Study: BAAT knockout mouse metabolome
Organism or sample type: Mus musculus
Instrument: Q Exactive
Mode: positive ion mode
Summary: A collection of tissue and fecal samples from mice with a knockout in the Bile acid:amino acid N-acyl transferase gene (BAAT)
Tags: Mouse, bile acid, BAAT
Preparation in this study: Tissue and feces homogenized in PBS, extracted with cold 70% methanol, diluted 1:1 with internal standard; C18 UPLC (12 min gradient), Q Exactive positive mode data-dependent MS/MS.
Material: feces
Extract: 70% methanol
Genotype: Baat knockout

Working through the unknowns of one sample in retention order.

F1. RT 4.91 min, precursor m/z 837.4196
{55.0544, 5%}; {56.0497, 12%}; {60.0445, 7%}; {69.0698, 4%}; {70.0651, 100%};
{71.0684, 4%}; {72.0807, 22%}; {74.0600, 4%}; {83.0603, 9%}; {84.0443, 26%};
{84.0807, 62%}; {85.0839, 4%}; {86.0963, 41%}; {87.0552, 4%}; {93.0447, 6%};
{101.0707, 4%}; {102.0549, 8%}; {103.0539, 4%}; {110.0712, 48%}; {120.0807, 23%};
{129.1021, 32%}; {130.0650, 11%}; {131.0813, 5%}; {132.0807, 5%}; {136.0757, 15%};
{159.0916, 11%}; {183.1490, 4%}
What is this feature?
Low-mass fragments fit 159.0916 C10H11N2+, 136.0757 C8H10NO+, 131.0813 C5H11N2O2+, 130.0650 C9H8N+, 129.1021 C6H13N2O+, 120.0807 C8H10N+, 110.0712 C5H8N3+, 102.0549 C4H8NO2+, 93.0447 C5H5N2+, 86.0963 C5H12N+, 84.0807 C5H10N+, 84.0443 C4H6NO+, 83.0603 C4H7N2+, 72.0807 C4H10N+, 70.0651 C4H8N+, 60.0445 C2H6NO+, 56.0497 C3H6N+. No confident formula. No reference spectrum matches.

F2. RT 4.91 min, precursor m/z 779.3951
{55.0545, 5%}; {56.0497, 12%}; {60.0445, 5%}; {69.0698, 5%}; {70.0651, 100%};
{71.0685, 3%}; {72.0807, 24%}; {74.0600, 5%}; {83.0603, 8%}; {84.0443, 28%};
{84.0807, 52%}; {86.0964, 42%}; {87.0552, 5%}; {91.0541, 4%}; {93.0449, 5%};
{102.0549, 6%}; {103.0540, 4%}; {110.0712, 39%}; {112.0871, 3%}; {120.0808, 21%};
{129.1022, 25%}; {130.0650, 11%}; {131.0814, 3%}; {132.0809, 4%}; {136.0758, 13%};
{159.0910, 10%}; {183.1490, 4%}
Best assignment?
Low-mass fragments fit 136.0758 C8H10NO+, 130.0650 C9H8N+, 129.1022 C6H13N2O+, 120.0808 C8H10N+, 110.0712 C5H8N3+, 102.0549 C4H8NO2+, 86.0964 C5H12N+, 84.0807 C5H10N+, 84.0443 C4H6NO+, 83.0603 C4H7N2+, 72.0807 C4H10N+, 70.0651 C4H8N+, 60.0445 C2H6NO+, 56.0497 C3H6N+. No confident formula. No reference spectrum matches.

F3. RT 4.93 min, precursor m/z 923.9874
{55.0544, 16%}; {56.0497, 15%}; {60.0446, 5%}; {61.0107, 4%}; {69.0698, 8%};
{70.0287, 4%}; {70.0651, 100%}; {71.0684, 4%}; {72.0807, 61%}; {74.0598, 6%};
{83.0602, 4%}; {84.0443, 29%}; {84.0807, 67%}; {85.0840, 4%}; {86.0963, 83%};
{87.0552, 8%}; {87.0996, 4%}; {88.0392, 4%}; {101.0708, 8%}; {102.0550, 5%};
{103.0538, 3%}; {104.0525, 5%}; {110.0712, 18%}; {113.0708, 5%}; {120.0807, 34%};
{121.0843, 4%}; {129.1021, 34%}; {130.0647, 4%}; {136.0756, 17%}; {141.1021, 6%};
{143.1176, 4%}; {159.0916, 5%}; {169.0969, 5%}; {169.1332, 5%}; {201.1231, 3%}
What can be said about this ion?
Low-mass fragments fit 169.1332 C9H17N2O+, 141.1021 C7H13N2O+, 136.0756 C8H10NO+, 129.1021 C6H13N2O+, 120.0807 C8H10N+, 110.0712 C5H8N3+, 102.0550 C4H8NO2+, 101.0708 C4H9N2O+, 87.0552 C3H7N2O+, 86.0963 C5H12N+, 84.0807 C5H10N+, 84.0443 C4H6NO+, 74.0598 C3H8NO+, 72.0807 C4H10N+, 70.0651 C4H8N+, 69.0698 C5H9+, 56.0497 C3H6N+, 55.0544 C4H7+. No confident formula. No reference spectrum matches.

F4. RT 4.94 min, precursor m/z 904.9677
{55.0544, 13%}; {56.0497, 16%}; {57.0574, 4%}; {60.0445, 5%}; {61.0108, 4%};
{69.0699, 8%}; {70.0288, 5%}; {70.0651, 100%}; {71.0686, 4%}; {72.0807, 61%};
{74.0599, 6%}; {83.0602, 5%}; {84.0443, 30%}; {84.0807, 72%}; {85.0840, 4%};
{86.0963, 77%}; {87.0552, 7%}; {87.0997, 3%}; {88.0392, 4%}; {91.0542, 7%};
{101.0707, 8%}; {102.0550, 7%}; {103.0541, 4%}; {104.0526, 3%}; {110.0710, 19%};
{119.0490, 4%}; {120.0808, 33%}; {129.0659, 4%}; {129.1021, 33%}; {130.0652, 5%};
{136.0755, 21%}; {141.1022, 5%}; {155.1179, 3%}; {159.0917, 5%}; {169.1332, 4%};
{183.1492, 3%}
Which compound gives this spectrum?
Low-mass fragments fit 159.0917 C10H11N2+, 136.0755 C8H10NO+, 129.1021 C6H13N2O+, 120.0808 C8H10N+, 110.0710 C5H8N3+, 102.0550 C4H8NO2+, 101.0707 C4H9N2O+, 91.0542 C7H7+, 87.0552 C3H7N2O+, 86.0963 C5H12N+, 84.0807 C5H10N+, 84.0443 C4H6NO+, 83.0602 C4H7N2+, 74.0599 C3H8NO+, 72.0807 C4H10N+, 70.0651 C4H8N+, 70.0288 C3H4NO+, 69.0699 C5H9+, 56.0497 C3H6N+, 55.0544 C4H7+. No confident formula. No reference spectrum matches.

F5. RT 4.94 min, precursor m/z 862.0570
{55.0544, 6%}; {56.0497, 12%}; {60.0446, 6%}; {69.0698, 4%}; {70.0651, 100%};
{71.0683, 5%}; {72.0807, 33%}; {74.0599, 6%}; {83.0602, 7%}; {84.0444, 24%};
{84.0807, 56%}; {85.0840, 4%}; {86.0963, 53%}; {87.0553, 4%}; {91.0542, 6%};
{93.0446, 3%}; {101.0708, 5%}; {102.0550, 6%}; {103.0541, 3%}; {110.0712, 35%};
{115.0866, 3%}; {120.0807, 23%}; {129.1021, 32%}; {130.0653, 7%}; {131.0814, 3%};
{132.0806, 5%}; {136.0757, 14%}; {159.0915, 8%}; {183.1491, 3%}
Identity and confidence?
Low-mass fragments fit 159.0915 C10H11N2+, 136.0757 C8H10NO+, 130.0653 C9H8N+, 129.1021 C6H13N2O+, 120.0807 C8H10N+, 110.0712 C5H8N3+, 102.0550 C4H8NO2+, 101.0708 C4H9N2O+, 91.0542 C7H7+, 86.0963 C5H12N+, 84.0807 C5H10N+, 84.0444 C4H6NO+, 83.0602 C4H7N2+, 74.0599 C3H8NO+, 72.0807 C4H10N+, 70.0651 C4H8N+, 60.0446 C2H6NO+, 56.0497 C3H6N+, 55.0544 C4H7+. No confident formula. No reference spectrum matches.

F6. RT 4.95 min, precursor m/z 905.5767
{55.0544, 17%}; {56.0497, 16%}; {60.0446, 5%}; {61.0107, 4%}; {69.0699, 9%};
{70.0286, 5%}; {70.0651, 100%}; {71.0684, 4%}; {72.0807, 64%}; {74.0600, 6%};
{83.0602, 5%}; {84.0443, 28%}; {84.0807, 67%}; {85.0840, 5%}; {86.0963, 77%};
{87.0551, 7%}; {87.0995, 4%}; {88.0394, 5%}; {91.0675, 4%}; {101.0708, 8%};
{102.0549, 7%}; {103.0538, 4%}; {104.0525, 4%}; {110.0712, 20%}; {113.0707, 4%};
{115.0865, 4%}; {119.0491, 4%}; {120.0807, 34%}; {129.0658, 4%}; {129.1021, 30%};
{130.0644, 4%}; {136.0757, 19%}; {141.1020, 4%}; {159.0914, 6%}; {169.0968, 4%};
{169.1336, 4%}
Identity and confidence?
Low-mass fragments fit 159.0914 C10H11N2+, 136.0757 C8H10NO+, 129.1021 C6H13N2O+, 120.0807 C8H10N+, 110.0712 C5H8N3+, 102.0549 C4H8NO2+, 101.0708 C4H9N2O+, 87.0551 C3H7N2O+, 86.0963 C5H12N+, 84.0807 C5H10N+, 84.0443 C4H6NO+, 74.0600 C3H8NO+, 72.0807 C4H10N+, 70.0651 C4H8N+, 70.0286 C3H4NO+, 69.0699 C5H9+, 56.0497 C3H6N+, 55.0544 C4H7+. No confident formula. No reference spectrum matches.

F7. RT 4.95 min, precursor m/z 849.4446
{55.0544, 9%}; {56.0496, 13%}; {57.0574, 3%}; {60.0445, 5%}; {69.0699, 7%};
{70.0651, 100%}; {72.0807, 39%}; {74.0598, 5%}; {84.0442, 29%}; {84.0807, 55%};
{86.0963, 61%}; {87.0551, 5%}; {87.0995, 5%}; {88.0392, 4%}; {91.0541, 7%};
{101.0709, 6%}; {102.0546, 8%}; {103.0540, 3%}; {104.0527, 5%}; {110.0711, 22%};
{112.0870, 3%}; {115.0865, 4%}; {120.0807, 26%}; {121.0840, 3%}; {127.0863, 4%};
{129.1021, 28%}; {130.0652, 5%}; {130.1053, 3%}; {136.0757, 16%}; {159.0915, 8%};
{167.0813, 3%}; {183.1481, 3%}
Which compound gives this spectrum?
Low-mass fragments fit 159.0915 C10H11N2+, 136.0757 C8H10NO+, 130.0652 C9H8N+, 129.1021 C6H13N2O+, 120.0807 C8H10N+, 110.0711 C5H8N3+, 102.0546 C4H8NO2+, 101.0709 C4H9N2O+, 91.0541 C7H7+, 86.0963 C5H12N+, 84.0807 C5H10N+, 84.0442 C4H6NO+, 74.0598 C3H8NO+, 72.0807 C4H10N+, 70.0651 C4H8N+, 69.0699 C5H9+, 56.0496 C3H6N+, 55.0544 C4H7+. No confident formula. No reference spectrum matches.

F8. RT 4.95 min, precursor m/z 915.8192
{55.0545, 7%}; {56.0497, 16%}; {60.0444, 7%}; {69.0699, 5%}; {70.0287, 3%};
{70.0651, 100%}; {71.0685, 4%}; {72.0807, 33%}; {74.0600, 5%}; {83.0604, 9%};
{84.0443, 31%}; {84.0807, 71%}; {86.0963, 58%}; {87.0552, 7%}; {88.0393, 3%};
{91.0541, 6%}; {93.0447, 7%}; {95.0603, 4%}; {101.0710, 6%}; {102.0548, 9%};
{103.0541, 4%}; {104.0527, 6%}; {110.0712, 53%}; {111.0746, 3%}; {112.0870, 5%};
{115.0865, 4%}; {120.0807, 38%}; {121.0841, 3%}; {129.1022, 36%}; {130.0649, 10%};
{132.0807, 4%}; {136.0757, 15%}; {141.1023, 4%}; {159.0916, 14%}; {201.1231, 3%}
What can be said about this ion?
Low-mass fragments fit 159.0916 C10H11N2+, 136.0757 C8H10NO+, 130.0649 C9H8N+, 129.1022 C6H13N2O+, 120.0807 C8H10N+, 110.0712 C5H8N3+, 102.0548 C4H8NO2+, 101.0710 C4H9N2O+, 93.0447 C5H5N2+, 91.0541 C7H7+, 87.0552 C3H7N2O+, 86.0963 C5H12N+, 84.0807 C5H10N+, 84.0443 C4H6NO+, 83.0604 C4H7N2+, 72.0807 C4H10N+, 70.0651 C4H8N+, 60.0444 C2H6NO+, 56.0497 C3H6N+, 55.0545 C4H7+. No confident formula. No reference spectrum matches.

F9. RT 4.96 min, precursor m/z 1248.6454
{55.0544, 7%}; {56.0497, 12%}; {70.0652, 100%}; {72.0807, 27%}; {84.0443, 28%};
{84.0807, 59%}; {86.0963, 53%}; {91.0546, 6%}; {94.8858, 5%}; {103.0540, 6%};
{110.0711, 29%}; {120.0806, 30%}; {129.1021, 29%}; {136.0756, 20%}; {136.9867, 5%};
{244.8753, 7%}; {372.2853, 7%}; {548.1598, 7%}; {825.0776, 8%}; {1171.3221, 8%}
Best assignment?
Low-mass fragments fit 136.0756 C8H10NO+, 129.1021 C6H13N2O+, 120.0806 C8H10N+, 110.0711 C5H8N3+, 103.0540 C8H7+, 91.0546 C7H7+, 86.0963 C5H12N+, 84.0807 C5H10N+, 84.0443 C4H6NO+, 72.0807 C4H10N+, 70.0652 C4H8N+, 56.0497 C3H6N+, 55.0544 C4H7+. No confident formula. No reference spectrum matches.

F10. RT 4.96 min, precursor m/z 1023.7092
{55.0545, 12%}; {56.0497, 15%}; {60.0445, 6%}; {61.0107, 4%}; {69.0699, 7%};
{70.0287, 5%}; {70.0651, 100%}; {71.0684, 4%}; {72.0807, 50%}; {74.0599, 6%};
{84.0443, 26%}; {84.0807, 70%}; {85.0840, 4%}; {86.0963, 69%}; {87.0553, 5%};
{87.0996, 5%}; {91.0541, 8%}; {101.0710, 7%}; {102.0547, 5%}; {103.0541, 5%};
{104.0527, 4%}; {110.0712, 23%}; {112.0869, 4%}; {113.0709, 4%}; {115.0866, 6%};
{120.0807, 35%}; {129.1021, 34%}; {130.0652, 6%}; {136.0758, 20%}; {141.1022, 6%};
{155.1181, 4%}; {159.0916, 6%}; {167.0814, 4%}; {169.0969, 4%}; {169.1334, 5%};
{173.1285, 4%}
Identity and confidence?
Low-mass fragments fit 159.0916 C10H11N2+, 141.1022 C7H13N2O+, 136.0758 C8H10NO+, 130.0652 C9H8N+, 129.1021 C6H13N2O+, 120.0807 C8H10N+, 115.0866 C5H11N2O+, 110.0712 C5H8N3+, 101.0710 C4H9N2O+, 91.0541 C7H7+, 86.0963 C5H12N+, 84.0807 C5H10N+, 84.0443 C4H6NO+, 74.0599 C3H8NO+, 72.0807 C4H10N+, 70.0651 C4H8N+, 70.0287 C3H4NO+, 69.0699 C5H9+, 60.0445 C2H6NO+, 56.0497 C3H6N+, 55.0545 C4H7+. No confident formula. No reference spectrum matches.

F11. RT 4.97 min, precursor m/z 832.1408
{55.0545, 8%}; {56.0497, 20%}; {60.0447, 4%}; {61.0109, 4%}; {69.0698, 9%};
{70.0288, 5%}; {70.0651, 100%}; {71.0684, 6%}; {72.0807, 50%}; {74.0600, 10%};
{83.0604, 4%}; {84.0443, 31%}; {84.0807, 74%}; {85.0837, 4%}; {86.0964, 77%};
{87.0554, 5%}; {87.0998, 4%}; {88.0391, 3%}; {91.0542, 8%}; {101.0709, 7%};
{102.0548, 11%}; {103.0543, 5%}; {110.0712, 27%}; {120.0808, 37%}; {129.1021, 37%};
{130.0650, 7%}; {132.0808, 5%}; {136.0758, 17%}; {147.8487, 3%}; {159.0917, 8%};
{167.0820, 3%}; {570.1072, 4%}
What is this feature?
Low-mass fragments fit 159.0917 C10H11N2+, 136.0758 C8H10NO+, 132.0808 C9H10N+, 130.0650 C9H8N+, 129.1021 C6H13N2O+, 120.0808 C8H10N+, 110.0712 C5H8N3+, 102.0548 C4H8NO2+, 101.0709 C4H9N2O+, 91.0542 C7H7+, 87.0554 C3H7N2O+, 86.0964 C5H12N+, 84.0807 C5H10N+, 84.0443 C4H6NO+, 74.0600 C3H8NO+, 72.0807 C4H10N+, 70.0651 C4H8N+, 69.0698 C5H9+, 56.0497 C3H6N+, 55.0545 C4H7+. No confident formula. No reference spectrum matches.

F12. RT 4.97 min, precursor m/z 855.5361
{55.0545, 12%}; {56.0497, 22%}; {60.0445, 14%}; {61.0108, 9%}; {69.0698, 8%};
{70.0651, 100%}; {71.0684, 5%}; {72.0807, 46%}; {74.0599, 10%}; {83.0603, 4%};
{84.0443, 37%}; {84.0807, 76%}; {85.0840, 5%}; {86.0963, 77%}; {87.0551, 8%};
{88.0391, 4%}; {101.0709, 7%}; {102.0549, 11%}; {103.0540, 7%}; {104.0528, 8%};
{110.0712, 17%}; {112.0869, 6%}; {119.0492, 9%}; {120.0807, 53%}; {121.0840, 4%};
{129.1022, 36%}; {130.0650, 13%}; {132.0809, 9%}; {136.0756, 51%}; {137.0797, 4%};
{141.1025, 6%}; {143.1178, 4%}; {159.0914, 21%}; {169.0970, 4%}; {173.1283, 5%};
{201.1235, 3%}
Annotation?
Low-mass fragments fit 159.0914 C10H11N2+, 141.1025 C7H13N2O+, 136.0756 C8H10NO+, 132.0809 C9H10N+, 130.0650 C9H8N+, 129.1022 C6H13N2O+, 120.0807 C8H10N+, 112.0869 C5H10N3+, 110.0712 C5H8N3+, 103.0540 C8H7+, 102.0549 C4H8NO2+, 101.0709 C4H9N2O+, 87.0551 C3H7N2O+, 86.0963 C5H12N+, 84.0807 C5H10N+, 84.0443 C4H6NO+, 74.0599 C3H8NO+, 72.0807 C4H10N+, 70.0651 C4H8N+, 69.0698 C5H9+, 60.0445 C2H6NO+, 56.0497 C3H6N+, 55.0545 C4H7+. No confident formula. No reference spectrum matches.

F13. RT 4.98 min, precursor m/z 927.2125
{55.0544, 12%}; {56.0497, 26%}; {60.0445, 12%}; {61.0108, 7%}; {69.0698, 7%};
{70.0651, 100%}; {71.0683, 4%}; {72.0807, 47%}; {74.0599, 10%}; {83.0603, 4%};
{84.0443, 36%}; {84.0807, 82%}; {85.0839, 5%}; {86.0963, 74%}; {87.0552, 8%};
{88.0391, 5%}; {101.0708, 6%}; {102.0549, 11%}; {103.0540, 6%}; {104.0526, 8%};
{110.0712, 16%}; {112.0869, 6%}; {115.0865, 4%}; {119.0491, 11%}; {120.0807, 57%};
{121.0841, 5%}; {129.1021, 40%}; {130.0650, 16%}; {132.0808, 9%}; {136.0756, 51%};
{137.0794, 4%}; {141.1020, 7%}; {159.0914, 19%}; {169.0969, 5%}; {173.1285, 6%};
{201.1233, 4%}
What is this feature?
Low-mass fragments fit 173.1285 C8H17N2O2+, 159.0914 C10H11N2+, 141.1020 C7H13N2O+, 136.0756 C8H10NO+, 132.0808 C9H10N+, 130.0650 C9H8N+, 129.1021 C6H13N2O+, 120.0807 C8H10N+, 112.0869 C5H10N3+, 110.0712 C5H8N3+, 103.0540 C8H7+, 102.0549 C4H8NO2+, 101.0708 C4H9N2O+, 88.0391 C3H6NO2+, 87.0552 C3H7N2O+, 86.0963 C5H12N+, 84.0807 C5H10N+, 84.0443 C4H6NO+, 74.0599 C3H8NO+, 72.0807 C4H10N+, 70.0651 C4H8N+, 69.0698 C5H9+, 60.0445 C2H6NO+, 56.0497 C3H6N+, 55.0544 C4H7+. No confident formula. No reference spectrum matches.

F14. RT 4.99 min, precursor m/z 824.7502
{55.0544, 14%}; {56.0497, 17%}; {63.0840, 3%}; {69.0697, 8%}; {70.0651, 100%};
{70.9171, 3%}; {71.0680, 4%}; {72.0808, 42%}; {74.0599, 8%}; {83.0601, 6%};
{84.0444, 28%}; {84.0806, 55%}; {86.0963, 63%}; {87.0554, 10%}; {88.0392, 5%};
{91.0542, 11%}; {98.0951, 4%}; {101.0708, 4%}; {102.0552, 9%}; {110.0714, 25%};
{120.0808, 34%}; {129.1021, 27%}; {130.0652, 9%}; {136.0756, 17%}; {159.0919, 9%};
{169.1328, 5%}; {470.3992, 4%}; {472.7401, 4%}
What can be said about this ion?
Low-mass fragments fit 159.0919 C10H11N2+, 136.0756 C8H10NO+, 130.0652 C9H8N+, 129.1021 C6H13N2O+, 120.0808 C8H10N+, 110.0714 C5H8N3+, 102.0552 C4H8NO2+, 91.0542 C7H7+, 87.0554 C3H7N2O+, 86.0963 C5H12N+, 84.0806 C5H10N+, 84.0444 C4H6NO+, 83.0601 C4H7N2+, 74.0599 C3H8NO+, 72.0808 C4H10N+, 70.0651 C4H8N+, 69.0697 C5H9+, 56.0497 C3H6N+, 55.0544 C4H7+. No confident formula. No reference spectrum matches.

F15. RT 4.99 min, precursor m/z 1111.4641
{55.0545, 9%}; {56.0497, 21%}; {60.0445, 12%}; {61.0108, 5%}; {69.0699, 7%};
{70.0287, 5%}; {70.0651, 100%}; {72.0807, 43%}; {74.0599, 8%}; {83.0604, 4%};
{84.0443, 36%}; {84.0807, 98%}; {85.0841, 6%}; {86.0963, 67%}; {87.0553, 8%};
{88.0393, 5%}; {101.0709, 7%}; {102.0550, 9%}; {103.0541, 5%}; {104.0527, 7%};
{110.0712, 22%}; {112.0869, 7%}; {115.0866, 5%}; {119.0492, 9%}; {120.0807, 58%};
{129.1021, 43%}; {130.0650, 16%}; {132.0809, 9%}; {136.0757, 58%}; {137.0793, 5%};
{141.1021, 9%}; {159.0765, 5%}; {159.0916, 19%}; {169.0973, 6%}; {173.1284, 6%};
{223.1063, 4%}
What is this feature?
Low-mass fragments fit 173.1284 C8H17N2O2+, 169.0973 C8H13N2O2+, 159.0916 C10H11N2+, 141.1021 C7H13N2O+, 136.0757 C8H10NO+, 132.0809 C9H10N+, 130.0650 C9H8N+, 129.1021 C6H13N2O+, 120.0807 C8H10N+, 112.0869 C5H10N3+, 110.0712 C5H8N3+, 103.0541 C8H7+, 102.0550 C4H8NO2+, 101.0709 C4H9N2O+, 88.0393 C3H6NO2+, 87.0553 C3H7N2O+, 86.0963 C5H12N+, 84.0807 C5H10N+, 84.0443 C4H6NO+, 74.0599 C3H8NO+, 72.0807 C4H10N+, 70.0651 C4H8N+, 70.0287 C3H4NO+, 69.0699 C5H9+, 60.0445 C2H6NO+, 56.0497 C3H6N+, 55.0545 C4H7+. No confident formula. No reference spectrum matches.

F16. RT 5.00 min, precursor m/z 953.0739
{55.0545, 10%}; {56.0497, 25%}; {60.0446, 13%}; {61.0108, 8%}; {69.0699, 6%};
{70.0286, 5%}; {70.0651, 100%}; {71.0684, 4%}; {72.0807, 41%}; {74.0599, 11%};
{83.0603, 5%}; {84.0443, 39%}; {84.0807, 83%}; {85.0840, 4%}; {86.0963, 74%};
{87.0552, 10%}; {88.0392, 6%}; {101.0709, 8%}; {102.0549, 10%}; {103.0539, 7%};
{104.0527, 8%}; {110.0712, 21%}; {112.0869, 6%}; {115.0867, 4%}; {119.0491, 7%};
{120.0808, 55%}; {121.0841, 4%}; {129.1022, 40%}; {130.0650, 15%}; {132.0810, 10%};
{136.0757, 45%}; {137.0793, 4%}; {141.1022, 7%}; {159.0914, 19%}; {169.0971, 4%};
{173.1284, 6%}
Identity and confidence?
Low-mass fragments fit 173.1284 C8H17N2O2+, 159.0914 C10H11N2+, 141.1022 C7H13N2O+, 136.0757 C8H10NO+, 132.0810 C9H10N+, 130.0650 C9H8N+, 129.1022 C6H13N2O+, 120.0808 C8H10N+, 112.0869 C5H10N3+, 110.0712 C5H8N3+, 103.0539 C8H7+, 102.0549 C4H8NO2+, 101.0709 C4H9N2O+, 88.0392 C3H6NO2+, 87.0552 C3H7N2O+, 86.0963 C5H12N+, 84.0807 C5H10N+, 84.0443 C4H6NO+, 74.0599 C3H8NO+, 72.0807 C4H10N+, 70.0651 C4H8N+, 69.0699 C5H9+, 60.0446 C2H6NO+, 56.0497 C3H6N+, 55.0545 C4H7+. No confident formula. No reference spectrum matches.
